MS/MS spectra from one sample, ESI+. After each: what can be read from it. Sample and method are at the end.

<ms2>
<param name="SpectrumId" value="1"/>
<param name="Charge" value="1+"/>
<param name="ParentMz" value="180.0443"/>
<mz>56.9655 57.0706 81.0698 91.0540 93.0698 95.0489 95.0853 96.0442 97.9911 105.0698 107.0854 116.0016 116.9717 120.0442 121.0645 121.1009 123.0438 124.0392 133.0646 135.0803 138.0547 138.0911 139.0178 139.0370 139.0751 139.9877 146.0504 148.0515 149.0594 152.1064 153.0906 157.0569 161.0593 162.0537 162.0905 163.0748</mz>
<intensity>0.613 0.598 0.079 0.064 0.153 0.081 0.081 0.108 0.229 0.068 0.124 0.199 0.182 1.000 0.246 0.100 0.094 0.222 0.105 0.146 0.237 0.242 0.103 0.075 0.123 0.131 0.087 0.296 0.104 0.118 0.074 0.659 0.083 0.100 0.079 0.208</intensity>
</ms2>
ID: Low-mass fragments fit 105.0698 C8H9+. tR 6.5 min.

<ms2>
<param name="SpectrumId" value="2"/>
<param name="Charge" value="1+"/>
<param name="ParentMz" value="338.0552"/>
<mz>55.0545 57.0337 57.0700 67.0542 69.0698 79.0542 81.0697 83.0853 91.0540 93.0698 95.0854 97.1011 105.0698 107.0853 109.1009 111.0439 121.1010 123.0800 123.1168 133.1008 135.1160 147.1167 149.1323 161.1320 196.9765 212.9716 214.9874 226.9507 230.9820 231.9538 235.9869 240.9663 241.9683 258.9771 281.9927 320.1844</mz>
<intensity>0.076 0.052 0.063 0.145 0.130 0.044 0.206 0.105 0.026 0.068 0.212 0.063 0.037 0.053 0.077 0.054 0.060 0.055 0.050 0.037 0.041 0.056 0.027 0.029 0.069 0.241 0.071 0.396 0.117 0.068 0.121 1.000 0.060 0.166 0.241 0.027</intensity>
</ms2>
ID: Reads as inorganic or metal-containing ion. (p = 0.80). tR 6.5 min.

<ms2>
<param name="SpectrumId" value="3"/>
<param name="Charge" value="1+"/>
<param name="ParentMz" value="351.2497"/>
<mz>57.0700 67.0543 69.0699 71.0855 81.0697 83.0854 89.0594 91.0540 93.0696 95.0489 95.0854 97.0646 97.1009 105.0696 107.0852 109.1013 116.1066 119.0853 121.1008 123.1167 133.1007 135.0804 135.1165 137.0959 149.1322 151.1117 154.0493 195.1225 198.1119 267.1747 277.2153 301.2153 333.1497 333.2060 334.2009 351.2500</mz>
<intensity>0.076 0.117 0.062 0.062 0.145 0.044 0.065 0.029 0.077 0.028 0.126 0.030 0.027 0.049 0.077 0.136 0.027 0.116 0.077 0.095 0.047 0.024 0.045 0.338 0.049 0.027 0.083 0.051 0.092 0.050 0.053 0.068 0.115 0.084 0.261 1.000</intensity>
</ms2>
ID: Tentative composition C16H35N2O6+. Possibly formed in the source. (p = 0.81). tR 6.5 min.
Peaks: 57.0700: C4H9+; 67.0543: C5H7+; 69.0699: C5H9+; 71.0855: C5H11+; 81.0697: C6H9+; 83.0854: C6H11+; 89.0594: C4H9O2+; 91.0540: C7H7+; 93.0696: C7H9+; 95.0489: C6H7O+; 95.0854: C7H11+; 97.0646: C6H9O+; 97.1009: C7H13+; 105.0696: C8H9+; 107.0852: C8H11+; 109.1013: C8H13+; 116.1066: C6H14NO+; 119.0853: C9H11+; 121.1008: C9H13+; 123.1167: C9H15+; 133.1007: C10H13+; 135.0804: C9H11O+; 135.1165: C10H15+; 137.0959: C9H13O+; 149.1322: C11H17+; 151.1117: C10H15O+; 154.0493: C7H8NO3+ (loss of C9H27NO3); 195.1225: C8H19O5+ (loss of C8H16N2O); 351.2500: C16H35N2O6+ precursor

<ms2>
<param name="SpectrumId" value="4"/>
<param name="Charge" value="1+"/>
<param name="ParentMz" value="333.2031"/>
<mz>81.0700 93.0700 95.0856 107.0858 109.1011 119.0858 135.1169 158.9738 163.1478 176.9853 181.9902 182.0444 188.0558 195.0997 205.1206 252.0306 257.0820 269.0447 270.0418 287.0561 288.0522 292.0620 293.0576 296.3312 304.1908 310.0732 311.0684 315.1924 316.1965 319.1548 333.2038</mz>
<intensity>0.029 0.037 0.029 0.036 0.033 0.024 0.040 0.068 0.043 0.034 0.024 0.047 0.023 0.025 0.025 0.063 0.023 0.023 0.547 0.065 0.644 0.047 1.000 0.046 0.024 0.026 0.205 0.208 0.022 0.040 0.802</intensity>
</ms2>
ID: Tentative composition C18H30NaO4+. Much of the strong signal is not assigned to this ion. tR 6.6 min.

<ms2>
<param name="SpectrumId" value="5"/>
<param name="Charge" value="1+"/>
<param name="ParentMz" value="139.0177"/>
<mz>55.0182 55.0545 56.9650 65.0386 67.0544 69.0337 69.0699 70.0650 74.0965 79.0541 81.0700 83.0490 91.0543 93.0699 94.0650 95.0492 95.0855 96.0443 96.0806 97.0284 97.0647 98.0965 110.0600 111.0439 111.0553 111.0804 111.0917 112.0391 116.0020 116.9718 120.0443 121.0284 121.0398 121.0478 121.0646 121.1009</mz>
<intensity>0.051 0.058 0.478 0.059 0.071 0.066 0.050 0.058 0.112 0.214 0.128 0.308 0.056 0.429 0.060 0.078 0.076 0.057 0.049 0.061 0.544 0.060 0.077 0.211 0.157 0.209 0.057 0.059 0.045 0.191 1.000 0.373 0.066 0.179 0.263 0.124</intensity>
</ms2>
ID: Probably not a sample metabolite as such: calcium adduct ion, CaC4H7N2O+. A better scan would help confirm this. (p = 0.77). tR 6.6 min.

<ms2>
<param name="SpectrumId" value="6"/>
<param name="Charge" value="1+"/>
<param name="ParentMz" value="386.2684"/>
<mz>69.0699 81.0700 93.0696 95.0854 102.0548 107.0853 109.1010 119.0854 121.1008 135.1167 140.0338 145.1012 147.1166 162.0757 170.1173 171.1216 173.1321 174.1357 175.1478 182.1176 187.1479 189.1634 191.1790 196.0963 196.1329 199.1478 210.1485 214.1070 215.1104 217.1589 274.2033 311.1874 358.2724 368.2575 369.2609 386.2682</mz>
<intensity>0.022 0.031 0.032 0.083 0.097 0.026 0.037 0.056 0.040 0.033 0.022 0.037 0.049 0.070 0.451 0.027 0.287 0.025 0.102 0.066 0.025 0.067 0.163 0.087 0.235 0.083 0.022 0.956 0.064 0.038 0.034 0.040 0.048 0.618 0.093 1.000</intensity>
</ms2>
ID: C24H36NO3+; most likely C24H35NO3 as [M+H]+. No structure assigned. (p = 0.91). tR 6.6 min.
Peaks: 95.0854: C7H11+; 102.0548: C4H8NO2+; 119.0854: C9H11+; 121.1008: C9H13+; 147.1166: C11H15+; 170.1173: C9H16NO2+; 173.1321: C13H17+; 175.1478: C13H19+; 182.1176: C10H16NO2+; 189.1634: C14H21+ (loss of C10H15NO3); 191.1790: C14H23+ (loss of C10H13NO3); 196.0963: C10H14NO3+ (loss of C14H22); 196.1329: C11H18NO2+ (loss of C13H18O); 199.1478: C15H19+ (loss of C9H17NO3); 358.2724: C23H36NO2+ (loss of CO); 368.2575: C24H34NO2+ (loss of H2O); 386.2682: C24H36NO3+ precursor

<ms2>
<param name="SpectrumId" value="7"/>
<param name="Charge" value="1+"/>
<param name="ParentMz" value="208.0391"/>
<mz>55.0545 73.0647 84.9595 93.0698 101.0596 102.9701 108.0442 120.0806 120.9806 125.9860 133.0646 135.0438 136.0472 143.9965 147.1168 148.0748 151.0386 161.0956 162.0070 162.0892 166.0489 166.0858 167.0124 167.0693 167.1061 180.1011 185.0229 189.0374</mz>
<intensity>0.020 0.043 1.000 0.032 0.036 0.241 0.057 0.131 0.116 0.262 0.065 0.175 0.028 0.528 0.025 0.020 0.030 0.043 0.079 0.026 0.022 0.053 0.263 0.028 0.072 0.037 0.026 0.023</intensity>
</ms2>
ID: Probably not a sample metabolite as such: calcium adduct ion, CaC7H10N3O2+. A better scan would help confirm this. (p = 0.79). tR 6.7 min.

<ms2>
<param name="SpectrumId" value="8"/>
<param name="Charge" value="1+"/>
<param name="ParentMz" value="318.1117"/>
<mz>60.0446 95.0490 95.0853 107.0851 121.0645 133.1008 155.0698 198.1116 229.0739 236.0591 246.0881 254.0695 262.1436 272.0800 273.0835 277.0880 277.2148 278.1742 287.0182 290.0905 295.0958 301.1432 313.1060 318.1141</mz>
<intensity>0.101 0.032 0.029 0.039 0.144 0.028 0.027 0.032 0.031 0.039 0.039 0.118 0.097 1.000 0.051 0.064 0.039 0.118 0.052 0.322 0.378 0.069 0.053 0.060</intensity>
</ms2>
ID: Low-mass fragments fit 121.0645 C8H9O+, 60.0446 C2H6NO+. tR 6.7 min.

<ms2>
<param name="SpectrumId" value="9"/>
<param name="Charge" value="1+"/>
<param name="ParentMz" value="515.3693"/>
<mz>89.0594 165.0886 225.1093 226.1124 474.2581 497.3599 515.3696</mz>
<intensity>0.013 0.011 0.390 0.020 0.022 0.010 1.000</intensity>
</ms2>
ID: C30H52NaO5+; most likely C30H52O5 as [M+Na]+. No structure assigned. A better scan would help confirm this. (p = 0.77). tR 6.7 min.
Peaks: 225.1093: C10H18NaO4+; 515.3696: C30H52NaO5+ precursor

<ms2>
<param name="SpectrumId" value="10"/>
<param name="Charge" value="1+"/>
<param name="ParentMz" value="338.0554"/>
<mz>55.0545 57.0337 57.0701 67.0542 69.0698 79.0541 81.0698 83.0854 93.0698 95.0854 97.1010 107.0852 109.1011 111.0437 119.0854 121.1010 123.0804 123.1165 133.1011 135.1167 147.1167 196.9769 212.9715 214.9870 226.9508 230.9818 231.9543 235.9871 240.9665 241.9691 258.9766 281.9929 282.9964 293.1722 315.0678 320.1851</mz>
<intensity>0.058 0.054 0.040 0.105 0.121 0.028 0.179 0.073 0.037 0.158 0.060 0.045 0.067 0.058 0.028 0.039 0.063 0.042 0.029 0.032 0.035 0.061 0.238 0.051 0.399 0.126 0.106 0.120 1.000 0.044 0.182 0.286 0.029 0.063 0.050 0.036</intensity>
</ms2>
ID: Reads as inorganic or metal-containing ion. (p = 0.80). tR 6.7 min.

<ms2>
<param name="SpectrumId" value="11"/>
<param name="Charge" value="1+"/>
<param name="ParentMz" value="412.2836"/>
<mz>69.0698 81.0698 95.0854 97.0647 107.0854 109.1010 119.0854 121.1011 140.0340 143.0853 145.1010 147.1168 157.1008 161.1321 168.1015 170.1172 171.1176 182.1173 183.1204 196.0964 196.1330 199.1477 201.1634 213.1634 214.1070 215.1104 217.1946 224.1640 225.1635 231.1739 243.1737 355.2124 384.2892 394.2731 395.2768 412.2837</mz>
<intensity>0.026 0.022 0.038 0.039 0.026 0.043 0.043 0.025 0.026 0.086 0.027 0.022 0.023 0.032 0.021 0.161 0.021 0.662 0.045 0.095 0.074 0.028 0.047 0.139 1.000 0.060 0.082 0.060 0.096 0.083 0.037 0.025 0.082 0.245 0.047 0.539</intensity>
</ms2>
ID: Composition C26H38NO3+; not identified further. Likely class: Prenol lipids. (p = 0.99). tR 6.8 min.
Peaks: 109.1010: C8H13+; 119.0854: C9H11+; 143.0853: C11H11+; 170.1172: C9H16NO2+; 182.1173: C10H16NO2+; 196.0964: C10H14NO3+; 196.1330: C11H18NO2+; 201.1634: C15H21+; 213.1634: C16H21+ (loss of C10H17NO3); 217.1946: C16H25+ (loss of C10H13NO3); 224.1640: C13H22NO2+ (loss of C13H16O); 225.1635: C17H21+ (loss of C9H17NO3); 231.1739: C16H23O+ (loss of C10H15NO2); 384.2892: C25H38NO2+ (loss of CO); 394.2731: C26H36NO2+ (loss of H2O); 412.2837: C26H38NO3+ precursor

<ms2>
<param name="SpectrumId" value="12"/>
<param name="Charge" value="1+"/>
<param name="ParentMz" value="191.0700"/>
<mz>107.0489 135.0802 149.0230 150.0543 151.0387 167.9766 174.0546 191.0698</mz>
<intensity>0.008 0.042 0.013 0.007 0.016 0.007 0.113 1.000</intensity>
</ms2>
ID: Probably not a sample metabolite as such: calcium adduct ion, CaC5H15N2O3+. (p = 0.74). tR 6.8 min.

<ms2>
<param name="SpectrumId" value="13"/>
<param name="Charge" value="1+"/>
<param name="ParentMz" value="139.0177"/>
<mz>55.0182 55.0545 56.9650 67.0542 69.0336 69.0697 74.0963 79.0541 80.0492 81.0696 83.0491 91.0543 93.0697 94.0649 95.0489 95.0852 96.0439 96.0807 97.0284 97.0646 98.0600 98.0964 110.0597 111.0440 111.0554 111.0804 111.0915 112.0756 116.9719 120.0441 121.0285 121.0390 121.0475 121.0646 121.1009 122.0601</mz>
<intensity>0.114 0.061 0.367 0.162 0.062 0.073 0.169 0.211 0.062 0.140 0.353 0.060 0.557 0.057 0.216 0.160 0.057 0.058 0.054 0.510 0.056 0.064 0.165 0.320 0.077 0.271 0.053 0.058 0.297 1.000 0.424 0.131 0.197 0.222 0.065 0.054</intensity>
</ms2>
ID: Probably not a sample metabolite as such: calcium adduct ion, CaC4H7N2O+. A better scan would help confirm this. (p = 0.77). tR 6.8 min.

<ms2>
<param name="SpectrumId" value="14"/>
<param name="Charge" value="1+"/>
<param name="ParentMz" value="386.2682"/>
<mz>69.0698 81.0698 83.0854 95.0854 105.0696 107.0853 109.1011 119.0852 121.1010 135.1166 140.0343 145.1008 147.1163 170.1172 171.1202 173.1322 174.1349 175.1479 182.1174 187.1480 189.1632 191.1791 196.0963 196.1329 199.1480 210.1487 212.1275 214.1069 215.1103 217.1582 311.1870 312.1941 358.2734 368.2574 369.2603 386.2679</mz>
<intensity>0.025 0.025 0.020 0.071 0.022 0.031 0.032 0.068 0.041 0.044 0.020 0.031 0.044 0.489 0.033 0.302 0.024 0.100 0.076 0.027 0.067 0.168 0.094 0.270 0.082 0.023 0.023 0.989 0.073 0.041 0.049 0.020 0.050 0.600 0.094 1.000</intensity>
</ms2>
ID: C24H36NO3+; most likely C24H35NO3 as [M+H]+. No structure assigned. (p = 0.92). tR 6.8 min.
Peaks: 95.0854: C7H11+; 119.0852: C9H11+; 121.1010: C9H13+; 135.1166: C10H15+; 147.1163: C11H15+; 170.1172: C9H16NO2+; 173.1322: C13H17+; 175.1479: C13H19+; 182.1174: C10H16NO2+; 189.1632: C14H21+ (loss of C10H15NO3); 191.1791: C14H23+ (loss of C10H13NO3); 196.0963: C10H14NO3+ (loss of C14H22); 196.1329: C11H18NO2+ (loss of C13H18O); 199.1480: C15H19+ (loss of C9H17NO3); 217.1582: C15H21O+ (loss of C9H15NO2); 358.2734: C23H36NO2+ (loss of CO); 368.2574: C24H34NO2+ (loss of H2O); 386.2679: C24H36NO3+ precursor

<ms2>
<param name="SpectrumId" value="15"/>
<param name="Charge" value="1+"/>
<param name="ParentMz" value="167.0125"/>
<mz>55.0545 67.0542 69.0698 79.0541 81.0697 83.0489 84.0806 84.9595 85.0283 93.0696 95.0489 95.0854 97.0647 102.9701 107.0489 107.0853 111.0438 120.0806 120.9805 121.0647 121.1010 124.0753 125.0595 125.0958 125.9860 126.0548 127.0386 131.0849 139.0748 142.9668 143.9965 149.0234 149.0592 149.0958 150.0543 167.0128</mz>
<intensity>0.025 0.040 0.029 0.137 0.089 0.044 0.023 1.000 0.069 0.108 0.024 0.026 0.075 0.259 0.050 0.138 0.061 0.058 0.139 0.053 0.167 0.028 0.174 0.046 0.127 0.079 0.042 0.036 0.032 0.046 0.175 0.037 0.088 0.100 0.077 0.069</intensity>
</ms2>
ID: Probably not a sample metabolite as such: calcium adduct ion, CaC5H7N2O2+. A better scan would help confirm this. (p = 0.84). tR 6.8 min.

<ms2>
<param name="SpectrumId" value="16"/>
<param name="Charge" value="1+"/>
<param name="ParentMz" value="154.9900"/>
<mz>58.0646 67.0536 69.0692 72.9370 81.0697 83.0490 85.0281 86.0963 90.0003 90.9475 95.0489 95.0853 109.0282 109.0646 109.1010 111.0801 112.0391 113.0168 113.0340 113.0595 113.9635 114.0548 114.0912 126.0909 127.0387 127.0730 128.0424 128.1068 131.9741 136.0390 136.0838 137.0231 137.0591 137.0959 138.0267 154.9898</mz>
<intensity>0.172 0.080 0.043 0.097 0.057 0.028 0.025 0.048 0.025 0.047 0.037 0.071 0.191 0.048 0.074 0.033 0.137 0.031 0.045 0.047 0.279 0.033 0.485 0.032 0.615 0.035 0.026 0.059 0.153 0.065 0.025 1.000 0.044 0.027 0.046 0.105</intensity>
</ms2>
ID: Probably not a sample metabolite as such: iron adduct ion, FeC4H7N2O+. A better scan would help confirm this. (p = 0.91). tR 6.9 min.

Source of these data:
Organism: Alternaria
Acquired on: Q Exactive
Preparation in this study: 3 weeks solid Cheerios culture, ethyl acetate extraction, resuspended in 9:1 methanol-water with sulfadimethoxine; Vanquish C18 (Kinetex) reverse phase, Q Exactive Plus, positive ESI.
Extract: ethyl acetate
Method: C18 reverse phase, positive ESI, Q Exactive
Material: fungal culture extract
Time: 3 weeks
Title: Chemical and Genetic Fungal Diversity
